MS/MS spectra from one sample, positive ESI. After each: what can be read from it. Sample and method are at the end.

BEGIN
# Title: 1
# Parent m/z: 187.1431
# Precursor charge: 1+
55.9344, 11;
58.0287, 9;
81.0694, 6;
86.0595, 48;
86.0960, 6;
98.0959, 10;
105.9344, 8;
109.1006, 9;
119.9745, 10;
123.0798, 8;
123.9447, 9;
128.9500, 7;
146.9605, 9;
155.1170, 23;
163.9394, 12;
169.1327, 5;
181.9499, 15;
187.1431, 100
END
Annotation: C9H19N2O2+; most likely C9H18N2O2 as [M+H]+. No structure assigned. Retention 182 s.
Peaks:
  58.0287 C2H4NO+
  81.0694 C6H9+
  86.0595 C4H8NO+
  86.0960 C5H12N+
  98.0959 C6H12N+ (C3H7NO2 lost)
  109.1006 C8H13+ (CH6N2O2 lost)
  123.0798 C8H11O+ (CH8N2O lost)
  155.1170 C8H15N2O+ (CH4O lost)
  169.1327 C9H17N2O+ (H2O lost)
  187.1431 precursor
Ranked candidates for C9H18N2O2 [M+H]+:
  Dimethyl pimelimidate, COC(=N)CCCCCC(=N)OC (12%)
  something else (88%)

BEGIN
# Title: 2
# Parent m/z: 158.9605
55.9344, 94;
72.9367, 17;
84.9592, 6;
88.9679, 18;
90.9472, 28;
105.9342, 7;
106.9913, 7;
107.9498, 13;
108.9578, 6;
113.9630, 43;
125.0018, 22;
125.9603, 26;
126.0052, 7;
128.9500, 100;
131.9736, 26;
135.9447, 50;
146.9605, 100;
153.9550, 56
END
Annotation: Reads as inorganic or metal-containing ion. Retention 183 s.

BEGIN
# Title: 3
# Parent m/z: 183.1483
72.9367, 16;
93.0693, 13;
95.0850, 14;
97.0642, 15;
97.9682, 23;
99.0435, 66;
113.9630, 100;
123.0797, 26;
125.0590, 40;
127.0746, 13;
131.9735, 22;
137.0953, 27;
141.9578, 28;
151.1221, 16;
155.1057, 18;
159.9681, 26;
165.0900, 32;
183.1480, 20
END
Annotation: Best ion formula, uncertain: C10H19N2O+. A better scan would help confirm this. Some main peaks are unassigned, so the spectrum may be mixed. Retention 183 s.

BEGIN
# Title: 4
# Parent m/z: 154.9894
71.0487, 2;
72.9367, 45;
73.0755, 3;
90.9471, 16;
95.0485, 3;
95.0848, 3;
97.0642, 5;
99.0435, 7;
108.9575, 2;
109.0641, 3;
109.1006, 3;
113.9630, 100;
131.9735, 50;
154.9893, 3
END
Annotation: Reads as inorganic or metal-containing ion. Retention 183 s.

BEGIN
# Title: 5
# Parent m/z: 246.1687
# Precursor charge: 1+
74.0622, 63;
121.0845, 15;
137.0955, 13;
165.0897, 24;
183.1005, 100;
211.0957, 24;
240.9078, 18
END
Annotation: Best ion formula, uncertain: C12H24NO4+. Retention 184 s.
Peaks:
  121.0845 C5H13O3+
  137.0955 C9H13O+
  165.0897 C10H13O2+ (C2H11NO2 lost)
  183.1005 C10H15O3+ (C2H9NO lost)

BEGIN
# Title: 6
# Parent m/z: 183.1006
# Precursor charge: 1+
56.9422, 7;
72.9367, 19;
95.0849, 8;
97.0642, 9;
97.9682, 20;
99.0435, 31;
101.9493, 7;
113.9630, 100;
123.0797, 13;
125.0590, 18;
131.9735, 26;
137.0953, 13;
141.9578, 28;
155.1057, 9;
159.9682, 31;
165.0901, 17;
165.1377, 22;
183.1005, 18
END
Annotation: Best ion formula, uncertain: C10H15O3+. May be an in-source fragment. Some main peaks are unassigned, so the spectrum may be mixed. Retention 185 s.

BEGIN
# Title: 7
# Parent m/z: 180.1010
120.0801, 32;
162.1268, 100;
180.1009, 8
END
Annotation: The ion is C10H14NO2+. Some main peaks are unassigned, so the spectrum may be mixed. Retention 185 s.

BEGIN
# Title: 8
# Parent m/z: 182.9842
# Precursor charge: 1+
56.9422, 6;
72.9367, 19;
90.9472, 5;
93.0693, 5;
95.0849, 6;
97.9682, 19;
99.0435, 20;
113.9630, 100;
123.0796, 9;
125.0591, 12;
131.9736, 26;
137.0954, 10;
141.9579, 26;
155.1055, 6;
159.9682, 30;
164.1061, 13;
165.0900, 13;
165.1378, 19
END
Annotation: Likely iron adduct ion: FeC5H7N2O2+. Retention 186 s.

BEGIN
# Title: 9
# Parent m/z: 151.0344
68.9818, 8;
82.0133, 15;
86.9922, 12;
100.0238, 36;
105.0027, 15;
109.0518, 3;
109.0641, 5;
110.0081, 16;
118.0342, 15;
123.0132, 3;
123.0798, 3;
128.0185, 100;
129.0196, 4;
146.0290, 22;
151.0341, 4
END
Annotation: Likely magnesium adduct ion: MgC5H7N2O2+. Retention 188 s.

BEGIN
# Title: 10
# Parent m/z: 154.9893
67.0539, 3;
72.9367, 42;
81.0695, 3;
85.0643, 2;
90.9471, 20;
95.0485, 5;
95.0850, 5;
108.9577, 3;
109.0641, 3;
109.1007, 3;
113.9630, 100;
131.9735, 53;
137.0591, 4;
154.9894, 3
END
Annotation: Reads as inorganic or metal-containing ion. Retention 189 s.

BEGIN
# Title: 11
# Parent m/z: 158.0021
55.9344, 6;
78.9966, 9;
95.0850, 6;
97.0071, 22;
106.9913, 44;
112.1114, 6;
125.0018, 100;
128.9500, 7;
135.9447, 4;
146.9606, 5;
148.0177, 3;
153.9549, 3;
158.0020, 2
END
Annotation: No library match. No confident formula. Retention 191 s.

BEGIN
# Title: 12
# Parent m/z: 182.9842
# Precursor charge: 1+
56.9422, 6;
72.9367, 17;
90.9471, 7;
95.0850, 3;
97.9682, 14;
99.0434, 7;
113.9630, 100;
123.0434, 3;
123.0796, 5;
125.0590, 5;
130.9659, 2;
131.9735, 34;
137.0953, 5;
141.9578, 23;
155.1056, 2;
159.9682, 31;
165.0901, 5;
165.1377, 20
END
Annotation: Reads as inorganic or metal-containing ion. Retention 192 s.

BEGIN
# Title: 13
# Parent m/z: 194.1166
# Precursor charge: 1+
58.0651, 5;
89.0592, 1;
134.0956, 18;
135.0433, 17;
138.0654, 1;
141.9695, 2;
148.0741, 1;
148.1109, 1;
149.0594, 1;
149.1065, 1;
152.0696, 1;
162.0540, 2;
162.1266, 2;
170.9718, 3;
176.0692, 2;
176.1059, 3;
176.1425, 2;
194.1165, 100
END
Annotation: C11H16NO2+; most likely C11H15NO2 as [M+H]+. No structure assigned. Retention 193 s.
Peaks:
  58.0651 C3H8N+
  134.0956 C9H12N+ (C2H4O2 lost)
  135.0433 C8H7O2+ (C3H9N lost)
  148.0741 C9H10NO+ (C2H6O lost)
  148.1109 C10H14N+ (CH2O2 lost)
  149.0594 C9H9O2+ (C2H7N lost)
  176.1059 C11H14NO+ (H2O lost)
  194.1165 precursor

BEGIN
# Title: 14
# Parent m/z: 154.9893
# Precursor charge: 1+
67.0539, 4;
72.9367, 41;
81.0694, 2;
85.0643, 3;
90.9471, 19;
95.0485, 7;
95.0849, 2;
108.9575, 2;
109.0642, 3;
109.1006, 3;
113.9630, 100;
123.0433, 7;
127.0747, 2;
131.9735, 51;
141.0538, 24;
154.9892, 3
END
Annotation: Reads as inorganic or metal-containing ion. Retention 194 s.

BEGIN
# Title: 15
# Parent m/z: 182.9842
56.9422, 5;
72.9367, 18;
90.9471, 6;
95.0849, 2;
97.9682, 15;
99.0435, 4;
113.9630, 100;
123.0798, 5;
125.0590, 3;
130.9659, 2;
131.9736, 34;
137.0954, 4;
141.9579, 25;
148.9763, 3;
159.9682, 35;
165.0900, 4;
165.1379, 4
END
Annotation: Reads as inorganic or metal-containing ion. Retention 198 s.

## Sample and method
Source given for the study: environmental samples
Sample metadata: method: laboratory 30; material: algae extract; extract: PPL solid-phase extraction
Data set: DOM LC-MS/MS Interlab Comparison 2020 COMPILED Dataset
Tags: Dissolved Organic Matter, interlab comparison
